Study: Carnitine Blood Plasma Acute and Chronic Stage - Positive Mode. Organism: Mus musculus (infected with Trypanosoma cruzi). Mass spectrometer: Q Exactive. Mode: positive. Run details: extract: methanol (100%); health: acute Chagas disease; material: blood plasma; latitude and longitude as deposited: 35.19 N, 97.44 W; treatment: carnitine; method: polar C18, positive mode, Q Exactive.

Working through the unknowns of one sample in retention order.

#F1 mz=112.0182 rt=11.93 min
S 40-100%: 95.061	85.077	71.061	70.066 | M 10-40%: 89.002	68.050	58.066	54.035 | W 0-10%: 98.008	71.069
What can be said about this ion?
No annotation.

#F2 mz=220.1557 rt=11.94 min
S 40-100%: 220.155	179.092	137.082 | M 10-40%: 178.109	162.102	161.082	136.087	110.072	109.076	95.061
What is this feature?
Tentative composition C11H18N5+. Estimated probability 0.52.
Peaks: 95.061 = C5H7N2+ (C6H11N3 lost); 109.076 = C6H9N2+ (C5H9N3 lost); 110.072 = C5H8N3+ (C6H10N2 lost); 136.087 = C7H10N3+ (C4H8N2 lost); 137.082 = C6H9N4+ (C5H9N lost); 161.082 = C8H9N4+ (C3H9N lost); 178.109 = C8H12N5+ (C3H6 lost); 220.155 = C11H18N5+ (precursor)

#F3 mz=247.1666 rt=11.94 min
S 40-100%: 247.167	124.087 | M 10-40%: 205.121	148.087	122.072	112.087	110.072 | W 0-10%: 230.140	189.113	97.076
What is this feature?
Tentative composition C12H19N6+. A better scan would help confirm this. Estimated probability 0.85.
Peaks: 97.076 = C5H9N2+ (C7H10N4 lost); 110.072 = C5H8N3+ (C7H11N3 lost); 112.087 = C5H10N3+ (C7H9N3 lost); 122.072 = C6H8N3+ (C6H11N3 lost); 124.087 = C6H10N3+ (C6H9N3 lost); 148.087 = C8H10N3+ (C4H9N3 lost); 189.113 = C10H13N4+ (C2H6N2 lost); 205.121 = C9H13N6+ (C3H6 lost); 230.140 = C12H16N5+ (NH3 lost); 247.167 = C12H19N6+ (precursor)

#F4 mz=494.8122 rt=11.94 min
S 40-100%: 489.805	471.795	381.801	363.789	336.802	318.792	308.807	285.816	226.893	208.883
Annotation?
Likely inorganic or metal-containing ion. Estimated probability 0.80.

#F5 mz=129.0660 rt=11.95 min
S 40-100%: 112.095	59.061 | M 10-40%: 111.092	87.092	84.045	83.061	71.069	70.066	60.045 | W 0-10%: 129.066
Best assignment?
The ion is C5H9N2O2+. Estimated probability 0.99.
Peaks: 59.061 = C2H7N2+ (C3H2O2 lost); 60.045 = C2H6NO+ (C3H3NO lost); 70.066 = C4H8N+ (CHNO2 lost); 83.061 = C4H7N2+ (CH2O2 lost); 84.045 = C4H6NO+ (CH3NO lost); 129.066 = C5H9N2O2+ (precursor)

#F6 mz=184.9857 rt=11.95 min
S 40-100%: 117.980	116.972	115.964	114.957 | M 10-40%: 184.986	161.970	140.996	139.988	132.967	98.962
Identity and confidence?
Likely inorganic or metal-containing ion. Estimated probability 0.80.

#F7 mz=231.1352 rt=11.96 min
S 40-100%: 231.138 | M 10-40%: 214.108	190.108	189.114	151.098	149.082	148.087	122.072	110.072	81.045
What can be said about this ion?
Mass differences fit NH3 to 214.108. Fragments with one fitting formula: 122.072 C6H8N3+, 110.072 C5H8N3+, 81.045 C4H5N2+.

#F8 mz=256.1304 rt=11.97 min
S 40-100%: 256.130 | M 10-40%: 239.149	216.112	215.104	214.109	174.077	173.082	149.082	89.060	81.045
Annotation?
Probably not a sample metabolite as such: magnesium adduct ion, MgC10H21N4Cl+. Estimated probability 0.63.

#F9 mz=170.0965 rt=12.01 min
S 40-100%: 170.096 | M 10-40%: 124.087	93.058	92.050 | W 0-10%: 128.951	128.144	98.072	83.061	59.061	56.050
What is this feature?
The ion is C12H12N+.

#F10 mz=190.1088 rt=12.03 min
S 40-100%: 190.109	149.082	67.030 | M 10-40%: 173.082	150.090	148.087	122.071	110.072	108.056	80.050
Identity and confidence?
The ion is C9H12N5+. A better scan would help confirm this. Estimated probability 0.97.
Peaks: 67.030 = C3H3N2+ (C6H9N3 lost); 80.050 = C5H6N+ (C4H6N4 lost); 108.056 = C5H6N3+ (C4H6N2 lost); 110.072 = C5H8N3+ (C4H4N2 lost); 122.071 = C6H8N3+ (C3H4N2 lost); 148.087 = C8H10N3+ (CH2N2 lost); 149.082 = C7H9N4+ (C2H3N lost); 150.090 = C7H10N4+•; 173.082 = C9H9N4+ (NH3 lost); 190.109 = C9H12N5+ (precursor)

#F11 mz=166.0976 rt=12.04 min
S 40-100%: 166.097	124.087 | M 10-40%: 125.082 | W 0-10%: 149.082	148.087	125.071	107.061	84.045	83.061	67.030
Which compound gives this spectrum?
Likely formula C8H11N3O ([M+H]+, ion C8H12N3O+). Estimated probability 0.88.
Possible structures for C8H11N3O [M+H]+ (probability): N-(2,5-dimethylpyrimidin-4-yl)acetamide, CC(=O)Nc1nc(C)ncc1C (in silico) (9%); CC(=O)Nc1cnc(C)nc1C (in silico) (4%); CC(=O)Nc1nc(C)cnc1C (in silico) (4%); other (83%)
Peaks: 67.030 = C3H3N2+ (C5H9NO lost); 83.061 = C4H7N2+ (C4H5NO lost); 84.045 = C4H6NO+ (C4H6N2 lost); 107.061 = C6H7N2+ (C2H5NO lost); 124.087 = C6H10N3+ (C2H2O lost); 125.071 = C6H9N2O+ (C2H3N lost); 148.087 = C8H10N3+ (H2O lost); 166.097 = C8H12N3O+ (precursor)

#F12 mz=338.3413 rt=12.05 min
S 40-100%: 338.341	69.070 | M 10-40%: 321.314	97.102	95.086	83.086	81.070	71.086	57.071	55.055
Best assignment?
Likely formula C22H43NO ([M+H]+, ion C22H44NO+). Class: Fatty Acyls. Estimated probability 0.93.
Peaks: 55.055 = C4H7+; 57.071 = C4H9+; 69.070 = C5H9+; 71.086 = C5H11+; 81.070 = C6H9+; 83.086 = C6H11+; 95.086 = C7H11+; 97.102 = C7H13+; 338.341 = C22H44NO+ (precursor)

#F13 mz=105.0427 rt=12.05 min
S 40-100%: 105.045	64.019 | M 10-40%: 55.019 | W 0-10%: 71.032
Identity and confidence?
Tentative composition C6H5N2+. Estimated probability 0.85.
Peaks: 64.019 = C4H2N+ (C2H3N lost); 105.045 = C6H5N2+ (precursor)

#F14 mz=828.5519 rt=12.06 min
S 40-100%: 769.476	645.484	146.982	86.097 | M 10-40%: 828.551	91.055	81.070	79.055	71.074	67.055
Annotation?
Likely formula C46H80NO8P ([M+Na]+, ion C46H80NNaO8P+). Class: Glycerophospholipids. Estimated probability 0.82.
Peaks: 67.055 = C5H7+; 79.055 = C6H7+; 81.070 = C6H9+; 86.097 = C5H12N+; 91.055 = C7H7+; 146.982 = C2H5NaO4P+; 645.484 = C34H71NaO7P+ (C12H9NO lost); 828.551 = C46H80NNaO8P+ (precursor)

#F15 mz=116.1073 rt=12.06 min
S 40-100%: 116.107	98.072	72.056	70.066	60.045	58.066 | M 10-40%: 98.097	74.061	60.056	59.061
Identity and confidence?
The ion is C6H14NO+. Estimated probability 1.00.
Peaks: 58.066 = C3H8N+ (C3H6O lost); 60.045 = C2H6NO+ (C4H8 lost); 70.066 = C4H8N+ (C2H6O lost); 74.061 = C3H8NO+ (C3H6 lost); 98.097 = C6H12N+ (H2O lost); 116.107 = C6H14NO+ (precursor)
